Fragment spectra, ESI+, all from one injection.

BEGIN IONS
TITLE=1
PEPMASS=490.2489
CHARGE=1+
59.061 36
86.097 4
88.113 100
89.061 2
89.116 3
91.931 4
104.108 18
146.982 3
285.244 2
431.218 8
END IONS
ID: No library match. Candidate ion formulas, none certain: C32H32N3O2+, score 0.10. By mass alone: 104.108 C5H14NO+, 88.113 C5H14N+, 59.061 C2H7N2+. Possible markers: 104.108 (choline). Retention time: 3.0 min.

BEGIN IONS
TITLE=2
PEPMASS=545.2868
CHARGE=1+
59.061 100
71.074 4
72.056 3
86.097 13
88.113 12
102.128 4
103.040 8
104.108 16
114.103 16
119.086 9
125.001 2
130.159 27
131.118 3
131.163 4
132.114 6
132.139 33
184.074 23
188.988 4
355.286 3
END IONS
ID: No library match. No confident formula. By mass alone: 132.139 C7H18NO+, 132.114 C5H14N3O+, 130.159 C8H20N+, 119.086 C9H11+, 104.108 C5H14NO+, 103.040 C4H7O3+, 88.113 C5H14N+, 86.097 C5H12N+, 59.061 C2H7N2+. Possible markers: 104.108 (choline). Retention time: 2.1 min.

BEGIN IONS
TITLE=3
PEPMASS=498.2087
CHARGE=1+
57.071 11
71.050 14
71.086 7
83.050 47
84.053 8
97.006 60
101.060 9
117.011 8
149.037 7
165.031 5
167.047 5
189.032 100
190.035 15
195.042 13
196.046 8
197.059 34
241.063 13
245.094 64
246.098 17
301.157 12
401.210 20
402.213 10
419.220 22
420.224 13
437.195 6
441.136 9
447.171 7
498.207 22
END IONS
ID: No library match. Candidate ion formulas, none certain: C20H37NO11P+, score 0.59. If C20H37NO11P+: fragment formulas: 437.195 C19H34O9P+, 402.213 C19H32NO8+, 301.157 C15H26O4P+, 245.094 C11H18O4P+, 241.063 C11H14O4P+, 196.046 C5H10NO7+, 195.042 C6H12O5P+, 189.032 C7H10O4P+, 167.047 C5H12O4P+, 165.031 C5H10O4P+, 149.037 C5H10O3P+, 101.060 C5H9O2+, 97.006 CH6O3P+, 83.050 C5H7O+, 71.086 C5H11+, 71.050 C4H7O+, 57.071 C4H9+. Retention time: 2.2 min.

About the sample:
Sample origin: Homo sapiens
MS platform: Q-Exactive
Preparation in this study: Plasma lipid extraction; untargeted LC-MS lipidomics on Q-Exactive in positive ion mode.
Material: plasma
Method: positive mode LC-MS, Q-Exactive
Clinical group: normal control
Title: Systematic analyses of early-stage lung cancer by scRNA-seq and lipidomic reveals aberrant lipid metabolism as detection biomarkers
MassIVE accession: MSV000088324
